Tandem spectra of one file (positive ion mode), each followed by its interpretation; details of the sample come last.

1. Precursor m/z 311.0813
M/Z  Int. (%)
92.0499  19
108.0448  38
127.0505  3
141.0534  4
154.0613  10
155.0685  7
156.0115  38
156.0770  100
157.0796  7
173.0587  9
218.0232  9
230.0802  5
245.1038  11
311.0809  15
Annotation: [M+H]+ of C12H14N4O4S, probably Sulfadimethoxine, COc1cc(NS(=O)(=O)c2ccc(N)cc2)nc(OC)n1. Likely class: Benzene and substituted derivatives. Observed at 4.4 min.
Candidates for C12H14N4O4S [M+H]+, with the chance of each: Sulfadimethoxine, COc1cc(NS(=O)(=O)c2ccc(N)cc2)nc(OC)n1: 79% | sulphamoprine, COc1cc(OC)nc(NS(=O)(=O)c2ccc(N)cc2)n1: 9% | Sulfadoxine, COc1ncnc(NS(=O)(=O)c2ccc(N)cc2)c1OC: 5% | none of these: 7%
Peaks: m/z 311.0809 precursor | m/z 245.1038 C12H13N4O2+ | m/z 218.0232 C6H8N3O4S+ | m/z 156.0770 C6H10N3O2+ | m/z 156.0115 C6H6NO2S+ | m/z 154.0613 C6H8N3O2+ | m/z 108.0448 C6H6NO+ | m/z 92.0499 C6H6N+

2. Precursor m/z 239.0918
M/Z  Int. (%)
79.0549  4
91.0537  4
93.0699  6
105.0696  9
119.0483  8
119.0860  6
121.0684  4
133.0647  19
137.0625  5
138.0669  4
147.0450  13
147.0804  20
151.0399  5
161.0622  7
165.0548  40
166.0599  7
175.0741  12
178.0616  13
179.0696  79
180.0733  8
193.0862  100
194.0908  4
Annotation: Ion C12H15O5+, likely [M+H]+ of C12H14O5; structure open. Observed at 3.8 min.
Candidates for C12H14O5 [M+H]+, with the chance of each: 3-carboxy-4-methyl-5-propylene-2-furanpropanoic acid, CC=Cc1oc(CCC(=O)O)c(C(=O)O)c1C: 36% | 3,4-dimethyl-5-carboxyethyl-2-furanacrylic acid, Cc1c(C=CC(=O)O)oc(CCC(=O)O)c1C: 5% | none of these: 59%
Peaks: m/z 193.0862 C11H13O3+ | m/z 165.0548 C9H9O3+ | m/z 151.0399 C8H7O3+ | m/z 147.0804 C10H11O+ | m/z 147.0450 C9H7O2+ | m/z 133.0647 C9H9O+ | m/z 119.0860 C9H11+ | m/z 105.0696 C8H9+ | m/z 93.0699 C7H9+

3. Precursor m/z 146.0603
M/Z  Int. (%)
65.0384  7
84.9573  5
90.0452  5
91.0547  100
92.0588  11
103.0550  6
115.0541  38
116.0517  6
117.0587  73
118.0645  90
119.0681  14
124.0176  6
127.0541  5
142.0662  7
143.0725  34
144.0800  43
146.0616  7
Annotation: Ion formula C9H8NO+; adduct and structure open. A better scan would help confirm this. Observed at 0.9 min.

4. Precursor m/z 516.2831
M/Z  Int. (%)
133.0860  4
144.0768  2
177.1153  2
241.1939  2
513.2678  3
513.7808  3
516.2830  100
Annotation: Tentative composition C22H46NO10S+. A better scan would help confirm this. Observed at 4.4 min.

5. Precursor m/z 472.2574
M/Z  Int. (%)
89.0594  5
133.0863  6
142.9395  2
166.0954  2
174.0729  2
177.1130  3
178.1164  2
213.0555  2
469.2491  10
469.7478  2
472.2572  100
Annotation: Low-mass fragments fit 133.0863 C6H13O3+, 89.0594 C4H9O2+. No confident formula. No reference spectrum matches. Observed at 4.3 min.

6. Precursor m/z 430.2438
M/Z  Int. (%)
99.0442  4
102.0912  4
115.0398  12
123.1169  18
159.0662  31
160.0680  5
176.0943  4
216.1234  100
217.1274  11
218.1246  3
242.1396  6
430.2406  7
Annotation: [M+H]+ of C21H35NO8, probably COC(=O)CCC(=O)OCCN1C(C)(C)CC(OC(=O)CCC(=O)OC)CC1(C)C. Likely class: Carboxylic acids and derivatives. Observed at 3.9 min.
Candidates for C21H35NO8 [M+H]+, with the chance of each: COC(=O)CCC(=O)OCCN1C(C)(C)CC(OC(=O)CCC(=O)OC)CC1(C)C: 78% | none of these: 22%
Peaks: m/z 430.2406 precursor | m/z 242.1396 C12H20NO4+ | m/z 216.1234 C10H18NO4+ | m/z 159.0662 C7H11O4+ | m/z 123.1169 C9H15+ | m/z 115.0398 C5H7O3+ | m/z 99.0442 C5H7O2+

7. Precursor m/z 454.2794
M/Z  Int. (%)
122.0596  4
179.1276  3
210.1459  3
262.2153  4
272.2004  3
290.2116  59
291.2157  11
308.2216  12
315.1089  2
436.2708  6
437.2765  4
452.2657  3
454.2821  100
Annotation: Ion C24H40NO7+, likely [M+H]+ of C24H39NO7; structure open. Observed at 4.5 min.
Peaks: m/z 454.2821 precursor | m/z 436.2708 C24H38NO6+ | m/z 308.2216 C18H30NO3+ | m/z 290.2116 C18H28NO2+ | m/z 272.2004 C18H26NO+ | m/z 179.1276 C8H19O4+ | m/z 122.0596 C7H8NO+

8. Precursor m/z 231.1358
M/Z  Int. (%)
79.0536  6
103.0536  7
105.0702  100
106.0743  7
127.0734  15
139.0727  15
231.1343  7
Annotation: Ion C11H15N6+, likely [M+H]+ of C11H14N6; structure open. Likely class: Benzene and substituted derivatives. Observed at 3.6 min.
Candidates for C11H14N6 [M+H]+, with the chance of each: 2-N-[(2-methylphenyl)methyl]-1,3,5-triazine-2,4,6-triamine, Cc1ccccc1CNc1nc(N)nc(N)n1: 50% | 2-N-[(4-methylphenyl)methyl]-1,3,5-triazine-2,4,6-triamine, Cc1ccc(CNc2nc(N)nc(N)n2)cc1: 4% | none of these: 46%
Peaks: m/z 231.1343 precursor | m/z 79.0536 C6H7+

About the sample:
Organism: Homo sapiens
Instrument: maXis
Preparation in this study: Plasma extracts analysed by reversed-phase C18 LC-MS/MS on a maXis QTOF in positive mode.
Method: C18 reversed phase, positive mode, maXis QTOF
Material: blood plasma
Study: ONR - Human-Plasma - QTOF
Accession: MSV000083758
